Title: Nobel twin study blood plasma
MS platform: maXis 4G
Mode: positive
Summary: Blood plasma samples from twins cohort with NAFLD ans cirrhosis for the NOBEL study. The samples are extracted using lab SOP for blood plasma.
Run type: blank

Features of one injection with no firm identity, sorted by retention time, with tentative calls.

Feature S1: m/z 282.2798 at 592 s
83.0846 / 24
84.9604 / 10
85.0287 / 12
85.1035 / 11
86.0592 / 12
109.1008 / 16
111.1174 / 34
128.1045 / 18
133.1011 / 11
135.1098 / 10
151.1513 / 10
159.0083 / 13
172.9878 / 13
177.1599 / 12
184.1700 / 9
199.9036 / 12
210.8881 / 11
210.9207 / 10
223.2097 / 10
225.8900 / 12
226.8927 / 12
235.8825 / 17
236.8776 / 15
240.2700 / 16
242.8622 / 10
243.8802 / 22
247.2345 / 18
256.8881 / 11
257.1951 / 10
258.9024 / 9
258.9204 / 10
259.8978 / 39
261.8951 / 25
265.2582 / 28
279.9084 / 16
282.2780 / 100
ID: Tentative composition C18H36NO+. Some main peaks are unassigned, so the spectrum may be mixed.

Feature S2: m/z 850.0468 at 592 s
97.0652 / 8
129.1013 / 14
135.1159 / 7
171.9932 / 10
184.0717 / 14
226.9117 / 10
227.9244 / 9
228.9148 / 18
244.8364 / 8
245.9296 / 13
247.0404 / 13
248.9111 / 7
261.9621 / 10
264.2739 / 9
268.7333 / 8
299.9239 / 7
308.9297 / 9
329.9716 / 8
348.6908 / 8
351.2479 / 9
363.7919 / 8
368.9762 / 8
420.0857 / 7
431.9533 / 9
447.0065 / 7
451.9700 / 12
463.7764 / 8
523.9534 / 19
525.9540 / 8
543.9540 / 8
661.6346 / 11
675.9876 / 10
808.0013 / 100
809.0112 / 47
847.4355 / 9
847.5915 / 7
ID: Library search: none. No confident formula. Losses from the precursor: C3H6 to 808.0013.

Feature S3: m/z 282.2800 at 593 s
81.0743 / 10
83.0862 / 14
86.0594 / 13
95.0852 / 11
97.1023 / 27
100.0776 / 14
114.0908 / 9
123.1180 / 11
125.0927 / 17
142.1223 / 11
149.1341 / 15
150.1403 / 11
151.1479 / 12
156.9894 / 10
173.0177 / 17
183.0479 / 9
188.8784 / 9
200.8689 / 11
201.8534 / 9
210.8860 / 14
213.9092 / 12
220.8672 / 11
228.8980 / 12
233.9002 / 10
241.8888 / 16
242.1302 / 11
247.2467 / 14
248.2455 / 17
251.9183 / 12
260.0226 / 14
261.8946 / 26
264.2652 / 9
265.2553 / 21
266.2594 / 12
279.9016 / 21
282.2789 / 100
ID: Tentative composition C18H36NO+.

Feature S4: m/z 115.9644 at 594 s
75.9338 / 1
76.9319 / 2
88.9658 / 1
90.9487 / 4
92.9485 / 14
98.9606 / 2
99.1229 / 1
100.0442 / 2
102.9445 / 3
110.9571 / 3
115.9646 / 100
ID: Likely inorganic or metal-containing ion. Estimated probability 0.80.

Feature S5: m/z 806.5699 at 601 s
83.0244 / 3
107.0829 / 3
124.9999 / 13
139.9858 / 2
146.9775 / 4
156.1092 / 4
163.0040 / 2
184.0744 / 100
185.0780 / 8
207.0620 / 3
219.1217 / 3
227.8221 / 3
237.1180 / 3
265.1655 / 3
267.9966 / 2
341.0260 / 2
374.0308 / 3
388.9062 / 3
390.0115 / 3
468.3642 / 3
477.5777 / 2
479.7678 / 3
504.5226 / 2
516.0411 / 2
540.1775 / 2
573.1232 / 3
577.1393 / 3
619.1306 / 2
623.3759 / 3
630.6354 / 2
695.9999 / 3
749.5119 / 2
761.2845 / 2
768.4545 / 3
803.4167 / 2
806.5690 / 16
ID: Composition C46H81NO8P+; not identified further. A better scan would help confirm this.

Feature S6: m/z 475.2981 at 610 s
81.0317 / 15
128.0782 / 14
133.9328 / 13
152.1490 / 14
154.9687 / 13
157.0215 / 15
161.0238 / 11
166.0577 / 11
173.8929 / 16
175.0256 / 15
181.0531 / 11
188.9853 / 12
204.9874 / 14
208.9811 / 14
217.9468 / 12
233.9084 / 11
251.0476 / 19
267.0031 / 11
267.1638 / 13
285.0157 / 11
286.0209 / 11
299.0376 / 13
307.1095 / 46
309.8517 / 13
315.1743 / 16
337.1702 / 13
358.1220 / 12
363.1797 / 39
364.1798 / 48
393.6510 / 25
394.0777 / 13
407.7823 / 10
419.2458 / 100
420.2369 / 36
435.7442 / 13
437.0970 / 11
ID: Tentative composition C28H44O4P+. A better scan would help confirm this. Some main peaks are unassigned, so the spectrum may be mixed.

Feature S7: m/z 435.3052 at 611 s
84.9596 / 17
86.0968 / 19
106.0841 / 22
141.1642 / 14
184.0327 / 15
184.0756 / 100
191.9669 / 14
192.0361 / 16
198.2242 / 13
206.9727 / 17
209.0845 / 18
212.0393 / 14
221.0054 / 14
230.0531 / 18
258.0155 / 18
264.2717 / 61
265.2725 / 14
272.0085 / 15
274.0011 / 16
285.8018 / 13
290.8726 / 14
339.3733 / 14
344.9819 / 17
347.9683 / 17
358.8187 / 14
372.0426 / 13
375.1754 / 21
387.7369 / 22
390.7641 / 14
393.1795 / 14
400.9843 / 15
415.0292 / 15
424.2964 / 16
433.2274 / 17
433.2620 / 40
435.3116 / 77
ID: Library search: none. No confident formula.

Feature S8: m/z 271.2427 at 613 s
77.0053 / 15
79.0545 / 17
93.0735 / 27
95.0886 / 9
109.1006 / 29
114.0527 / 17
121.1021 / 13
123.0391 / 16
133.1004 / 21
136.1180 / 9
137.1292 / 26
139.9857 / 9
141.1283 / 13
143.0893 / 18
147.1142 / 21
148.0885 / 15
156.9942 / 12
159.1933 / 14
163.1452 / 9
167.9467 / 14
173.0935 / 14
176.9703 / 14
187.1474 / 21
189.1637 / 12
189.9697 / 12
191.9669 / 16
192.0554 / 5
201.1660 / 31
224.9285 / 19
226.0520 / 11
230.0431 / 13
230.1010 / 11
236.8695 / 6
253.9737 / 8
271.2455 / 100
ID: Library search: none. No confident formula.

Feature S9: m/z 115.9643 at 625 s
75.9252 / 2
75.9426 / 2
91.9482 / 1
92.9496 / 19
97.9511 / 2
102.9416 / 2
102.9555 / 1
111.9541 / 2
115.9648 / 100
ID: Likely inorganic or metal-containing ion. Estimated probability 0.80.

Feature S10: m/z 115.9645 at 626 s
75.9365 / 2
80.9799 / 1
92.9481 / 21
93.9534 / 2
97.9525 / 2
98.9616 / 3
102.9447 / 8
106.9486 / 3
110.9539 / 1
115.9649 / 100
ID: Likely inorganic or metal-containing ion. Estimated probability 0.80.

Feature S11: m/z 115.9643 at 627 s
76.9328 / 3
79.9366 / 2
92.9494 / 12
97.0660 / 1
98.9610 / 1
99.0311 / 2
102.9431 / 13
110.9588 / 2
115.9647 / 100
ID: Likely inorganic or metal-containing ion. Estimated probability 0.80.

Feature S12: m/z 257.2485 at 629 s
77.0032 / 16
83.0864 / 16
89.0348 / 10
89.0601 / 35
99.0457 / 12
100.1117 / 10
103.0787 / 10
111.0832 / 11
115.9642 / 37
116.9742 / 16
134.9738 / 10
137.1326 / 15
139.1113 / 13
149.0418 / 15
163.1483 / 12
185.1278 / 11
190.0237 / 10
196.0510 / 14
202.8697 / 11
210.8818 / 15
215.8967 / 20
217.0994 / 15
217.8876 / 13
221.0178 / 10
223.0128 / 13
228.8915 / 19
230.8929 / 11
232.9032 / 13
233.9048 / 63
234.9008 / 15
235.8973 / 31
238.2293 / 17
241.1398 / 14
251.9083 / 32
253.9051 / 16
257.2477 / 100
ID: Composition C16H33O2+; not identified further. A better scan would help confirm this. Some main peaks are unassigned, so the spectrum may be mixed.

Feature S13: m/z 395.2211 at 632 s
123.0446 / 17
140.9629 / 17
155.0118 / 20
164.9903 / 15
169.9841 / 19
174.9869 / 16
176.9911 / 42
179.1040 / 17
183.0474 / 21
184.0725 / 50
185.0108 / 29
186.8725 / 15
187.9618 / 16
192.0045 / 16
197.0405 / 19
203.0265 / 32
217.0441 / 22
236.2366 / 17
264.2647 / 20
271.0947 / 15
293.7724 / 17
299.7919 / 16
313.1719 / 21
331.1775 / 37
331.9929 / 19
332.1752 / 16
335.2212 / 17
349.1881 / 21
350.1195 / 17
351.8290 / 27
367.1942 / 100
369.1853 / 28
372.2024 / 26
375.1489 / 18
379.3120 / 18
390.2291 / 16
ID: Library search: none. No confident formula.

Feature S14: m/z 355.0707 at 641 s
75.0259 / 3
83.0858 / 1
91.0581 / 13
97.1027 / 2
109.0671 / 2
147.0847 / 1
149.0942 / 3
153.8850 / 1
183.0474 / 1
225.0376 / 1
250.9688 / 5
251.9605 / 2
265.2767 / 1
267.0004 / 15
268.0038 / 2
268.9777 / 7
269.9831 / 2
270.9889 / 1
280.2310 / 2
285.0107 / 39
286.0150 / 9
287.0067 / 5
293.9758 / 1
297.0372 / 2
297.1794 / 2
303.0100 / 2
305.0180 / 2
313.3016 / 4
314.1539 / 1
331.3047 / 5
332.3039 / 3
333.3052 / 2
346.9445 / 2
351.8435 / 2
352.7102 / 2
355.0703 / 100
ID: Likely siloxane background ion. Estimated probability 0.95.

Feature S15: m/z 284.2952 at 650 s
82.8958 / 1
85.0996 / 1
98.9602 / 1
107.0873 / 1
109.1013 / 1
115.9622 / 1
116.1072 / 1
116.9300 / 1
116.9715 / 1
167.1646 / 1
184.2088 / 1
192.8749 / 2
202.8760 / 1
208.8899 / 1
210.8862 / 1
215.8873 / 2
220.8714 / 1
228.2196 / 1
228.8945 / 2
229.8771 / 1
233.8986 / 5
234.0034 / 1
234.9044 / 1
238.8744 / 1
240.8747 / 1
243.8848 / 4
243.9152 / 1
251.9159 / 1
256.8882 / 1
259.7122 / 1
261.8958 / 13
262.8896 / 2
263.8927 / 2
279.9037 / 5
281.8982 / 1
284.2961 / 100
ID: Tentative composition C18H38NO+.

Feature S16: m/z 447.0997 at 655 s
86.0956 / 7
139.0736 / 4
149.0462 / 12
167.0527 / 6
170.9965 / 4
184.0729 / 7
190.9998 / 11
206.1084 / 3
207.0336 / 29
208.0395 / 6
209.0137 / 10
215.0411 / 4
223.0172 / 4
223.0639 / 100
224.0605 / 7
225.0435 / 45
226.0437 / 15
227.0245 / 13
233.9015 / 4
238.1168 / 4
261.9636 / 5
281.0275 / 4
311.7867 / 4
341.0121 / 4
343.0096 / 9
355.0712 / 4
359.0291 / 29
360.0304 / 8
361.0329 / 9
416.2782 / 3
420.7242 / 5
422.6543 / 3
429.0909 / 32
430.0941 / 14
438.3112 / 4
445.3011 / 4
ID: Likely siloxane background ion. Estimated probability 0.95.
